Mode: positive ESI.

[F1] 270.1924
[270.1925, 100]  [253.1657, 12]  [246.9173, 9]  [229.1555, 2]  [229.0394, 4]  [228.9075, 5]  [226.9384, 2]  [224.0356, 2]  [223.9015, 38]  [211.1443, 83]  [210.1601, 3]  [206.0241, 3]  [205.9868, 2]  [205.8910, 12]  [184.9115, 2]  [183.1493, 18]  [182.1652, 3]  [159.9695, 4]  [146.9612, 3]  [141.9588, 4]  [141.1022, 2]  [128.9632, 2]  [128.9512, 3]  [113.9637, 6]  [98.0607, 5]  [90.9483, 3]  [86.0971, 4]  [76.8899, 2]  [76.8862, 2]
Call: Mass differences fit NH3 to 253.1657. Best ion formula, uncertain: C12H24N5O2+. Likely class: Carboxylic acids and derivatives. (p = 0.59). Retention 1.1 min.
Structure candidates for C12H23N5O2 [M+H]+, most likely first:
- cyclo(L-Leu-Arg), CC(C)CC1NC(=O)C(CCCNC(=N)N)NC1=O, p=0.40
- something else, p=0.60

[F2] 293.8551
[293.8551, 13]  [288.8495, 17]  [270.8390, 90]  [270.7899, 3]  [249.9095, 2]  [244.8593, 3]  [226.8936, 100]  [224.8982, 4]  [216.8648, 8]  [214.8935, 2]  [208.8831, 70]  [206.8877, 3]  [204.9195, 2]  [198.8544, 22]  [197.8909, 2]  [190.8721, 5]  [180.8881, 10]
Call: Reads as inorganic or metal-containing ion. (p = 0.80). Retention 1.1 min.

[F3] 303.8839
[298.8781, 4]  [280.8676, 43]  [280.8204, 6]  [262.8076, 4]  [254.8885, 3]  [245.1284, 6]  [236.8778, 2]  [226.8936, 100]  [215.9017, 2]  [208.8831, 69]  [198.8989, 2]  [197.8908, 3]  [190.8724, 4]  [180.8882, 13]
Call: Reads as inorganic or metal-containing ion. (p = 0.80). Retention 1.3 min.

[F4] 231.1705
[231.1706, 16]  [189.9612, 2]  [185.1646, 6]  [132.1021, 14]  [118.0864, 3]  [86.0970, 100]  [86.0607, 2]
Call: [M+H]+ of C11H22N2O3; a weak lead is H-Ile-Val-OH, CCC(C)C(N)C(=O)NC(C(=O)O)C(C)C or something close to it. Likely class: Carboxylic acids and derivatives. (p = 0.55). Retention 1.3 min.
Structure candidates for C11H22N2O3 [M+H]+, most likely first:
- H-Ile-Val-OH, CCC(C)C(N)C(=O)NC(C(=O)O)C(C)C, p=0.25
- Leucylvaline, CC(C)CC(N)C(=O)NC(C(=O)O)C(C)C, p=0.06
- something else, p=0.69

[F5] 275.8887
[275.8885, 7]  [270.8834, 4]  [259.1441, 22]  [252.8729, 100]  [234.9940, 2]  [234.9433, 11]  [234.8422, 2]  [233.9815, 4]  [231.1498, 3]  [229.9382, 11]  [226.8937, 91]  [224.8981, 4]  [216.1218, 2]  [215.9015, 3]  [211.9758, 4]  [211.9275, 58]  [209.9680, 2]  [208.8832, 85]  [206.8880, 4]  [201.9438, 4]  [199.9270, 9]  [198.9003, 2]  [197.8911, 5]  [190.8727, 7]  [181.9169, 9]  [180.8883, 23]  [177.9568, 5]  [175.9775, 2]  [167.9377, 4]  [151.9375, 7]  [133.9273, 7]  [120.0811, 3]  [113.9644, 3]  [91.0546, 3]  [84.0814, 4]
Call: Reads as inorganic or metal-containing ion. (p = 0.80). Retention 1.3 min.

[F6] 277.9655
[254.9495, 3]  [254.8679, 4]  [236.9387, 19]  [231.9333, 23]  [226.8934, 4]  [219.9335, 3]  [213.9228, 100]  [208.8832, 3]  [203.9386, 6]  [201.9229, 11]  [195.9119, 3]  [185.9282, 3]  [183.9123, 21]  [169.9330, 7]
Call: Reads as inorganic or metal-containing ion. (p = 0.80). Retention 1.3 min.

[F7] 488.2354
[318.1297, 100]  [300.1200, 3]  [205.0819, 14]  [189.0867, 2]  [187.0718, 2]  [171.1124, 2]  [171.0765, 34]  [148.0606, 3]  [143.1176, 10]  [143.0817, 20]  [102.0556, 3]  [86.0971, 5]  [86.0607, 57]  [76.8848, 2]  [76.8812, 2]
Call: [M+H]+ of C20H33N5O9; a weak lead is CC(C)CC(NC(=O)CN)C(=O)N1CC(O)CC1C(=O)NCC(=O)NC(CCC(=O)O)C(=O)O or something close to it. Likely class: Carboxylic acids and derivatives. (p = 0.52). Retention 1.4 min.
Structure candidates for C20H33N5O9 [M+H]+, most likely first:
- CC(C)CC(NC(=O)CN)C(=O)N1CC(O)CC1C(=O)NCC(=O)NC(CCC(=O)O)C(=O)O, p=0.41
- CCC(C)C(NC(=O)CN)C(=O)N1CC(O)CC1C(=O)NCC(=O)NC(CCC(=O)O)C(=O)O (in silico), p=0.04
- something else, p=0.55

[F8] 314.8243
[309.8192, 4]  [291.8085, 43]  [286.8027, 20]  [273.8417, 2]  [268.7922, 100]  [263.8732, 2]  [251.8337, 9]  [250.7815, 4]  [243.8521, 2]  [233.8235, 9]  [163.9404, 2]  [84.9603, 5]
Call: Reads as inorganic or metal-containing ion. (p = 0.80). Retention 1.4 min.

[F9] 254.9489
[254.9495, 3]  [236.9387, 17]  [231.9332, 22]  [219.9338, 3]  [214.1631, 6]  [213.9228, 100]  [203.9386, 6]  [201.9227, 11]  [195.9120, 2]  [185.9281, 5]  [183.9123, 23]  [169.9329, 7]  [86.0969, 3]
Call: Reads as inorganic or metal-containing ion. (p = 0.80). Retention 1.4 min.

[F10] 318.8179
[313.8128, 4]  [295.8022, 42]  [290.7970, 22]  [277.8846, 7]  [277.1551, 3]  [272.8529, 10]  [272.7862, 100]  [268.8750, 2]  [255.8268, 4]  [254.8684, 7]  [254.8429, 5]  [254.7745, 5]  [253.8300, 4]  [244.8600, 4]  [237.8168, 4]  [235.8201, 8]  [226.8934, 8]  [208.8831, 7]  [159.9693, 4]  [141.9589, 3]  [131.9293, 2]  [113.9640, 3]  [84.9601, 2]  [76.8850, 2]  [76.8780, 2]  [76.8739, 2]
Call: Reads as inorganic or metal-containing ion. (p = 0.80). Retention 1.4 min.

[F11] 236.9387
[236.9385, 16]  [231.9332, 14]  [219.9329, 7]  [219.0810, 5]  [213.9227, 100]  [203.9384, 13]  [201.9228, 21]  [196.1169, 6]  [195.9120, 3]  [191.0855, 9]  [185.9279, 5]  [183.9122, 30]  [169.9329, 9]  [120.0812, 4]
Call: Reads as inorganic or metal-containing ion. (p = 0.80). Retention 1.5 min.

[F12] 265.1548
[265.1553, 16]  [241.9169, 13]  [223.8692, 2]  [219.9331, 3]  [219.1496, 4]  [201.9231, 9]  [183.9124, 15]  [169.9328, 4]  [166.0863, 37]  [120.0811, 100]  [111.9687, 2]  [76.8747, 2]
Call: [M+H]+ of C14H20N2O3; probably Phenylalanylvaline, CC(C)C(NC(=O)C(N)Cc1ccccc1)C(=O)O or a near isomer. Likely class: Carboxylic acids and derivatives. This scan alone may not settle the call. (p = 0.75). Retention 2.1 min.
Structure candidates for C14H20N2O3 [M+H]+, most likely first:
- Phenylalanylvaline, CC(C)C(NC(=O)C(N)Cc1ccccc1)C(=O)O, p=0.75
- something else, p=0.25

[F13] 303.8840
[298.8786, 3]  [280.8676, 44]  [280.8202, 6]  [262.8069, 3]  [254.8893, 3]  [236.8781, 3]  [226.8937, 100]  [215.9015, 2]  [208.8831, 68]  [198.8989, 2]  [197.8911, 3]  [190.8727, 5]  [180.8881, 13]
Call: Reads as inorganic or metal-containing ion. (p = 0.80). Retention 2.1 min.

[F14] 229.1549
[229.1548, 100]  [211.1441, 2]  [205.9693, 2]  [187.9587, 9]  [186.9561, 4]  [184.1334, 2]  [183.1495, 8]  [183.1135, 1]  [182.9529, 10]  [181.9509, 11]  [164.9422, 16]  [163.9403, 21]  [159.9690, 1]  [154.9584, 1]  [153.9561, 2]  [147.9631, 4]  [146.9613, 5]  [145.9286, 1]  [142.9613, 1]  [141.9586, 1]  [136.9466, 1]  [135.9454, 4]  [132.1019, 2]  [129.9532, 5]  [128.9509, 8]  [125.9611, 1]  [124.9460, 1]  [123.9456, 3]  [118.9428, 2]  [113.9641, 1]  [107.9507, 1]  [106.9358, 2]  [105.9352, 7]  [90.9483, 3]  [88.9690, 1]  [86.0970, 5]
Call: Mass differences fit CH2O2 to 183.1495. Ion formula C11H21N2O3+; adduct and structure open. This scan alone may not settle the call. Retention 2.1 min.

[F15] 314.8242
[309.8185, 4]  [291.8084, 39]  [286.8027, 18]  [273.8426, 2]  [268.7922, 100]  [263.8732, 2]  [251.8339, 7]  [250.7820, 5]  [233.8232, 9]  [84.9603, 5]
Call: Reads as inorganic or metal-containing ion. (p = 0.80). Retention 2.2 min.

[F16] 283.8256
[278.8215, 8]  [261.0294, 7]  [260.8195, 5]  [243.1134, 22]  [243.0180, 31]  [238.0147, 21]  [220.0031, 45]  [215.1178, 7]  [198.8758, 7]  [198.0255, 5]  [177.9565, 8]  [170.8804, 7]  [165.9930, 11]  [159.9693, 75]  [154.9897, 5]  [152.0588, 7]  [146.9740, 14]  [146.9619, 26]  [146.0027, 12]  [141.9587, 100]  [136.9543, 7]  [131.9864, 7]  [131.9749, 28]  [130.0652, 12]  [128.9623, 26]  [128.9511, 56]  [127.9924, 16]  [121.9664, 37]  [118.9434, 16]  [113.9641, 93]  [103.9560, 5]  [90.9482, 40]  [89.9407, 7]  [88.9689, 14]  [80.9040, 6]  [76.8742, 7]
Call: Reads as inorganic or metal-containing ion. (p = 0.80). Retention 2.2 min.

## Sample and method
Acquired on: Q Exactive
Sample metadata: run type: blank
Dataset: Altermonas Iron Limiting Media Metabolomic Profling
Tags: Altermonas, Petrobactin, Siderophores, Metabolomics
MassIVE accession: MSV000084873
